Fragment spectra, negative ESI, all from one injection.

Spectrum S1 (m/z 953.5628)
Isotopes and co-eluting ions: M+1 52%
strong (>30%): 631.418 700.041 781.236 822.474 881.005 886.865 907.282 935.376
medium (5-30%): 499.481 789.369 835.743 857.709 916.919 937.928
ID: Tentative composition C46H87N2O14P2-. Another ion of the same compound would help confirm this. Some main peaks are unassigned, so the spectrum may be mixed. Retention 4796 s. Collision energy 35.

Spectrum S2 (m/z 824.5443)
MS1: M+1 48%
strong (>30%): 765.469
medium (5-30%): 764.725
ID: Tentative composition C45H79NO10P-. Retention 4798 s. Collision energy 35.
Fragment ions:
- 765.469 C42H70O10P- (C3H9N lost)

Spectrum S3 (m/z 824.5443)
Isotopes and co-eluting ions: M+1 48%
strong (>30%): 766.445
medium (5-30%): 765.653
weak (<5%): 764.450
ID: Tentative composition C45H79NO10P-. Some main peaks are unassigned, so the spectrum may be mixed. Retention 4799 s. Collision energy 35.

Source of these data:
Listed for the study as a whole: Petroselinum crispum, blank sample
MS platform: LTQ-FT (Thermo Fisher Scientific)
Sample: treatment: greenhouse grown, 34S labeled; tissue: shoot; organism: Petroselinum crispum
Dataset: LC-MS analysis of parsley
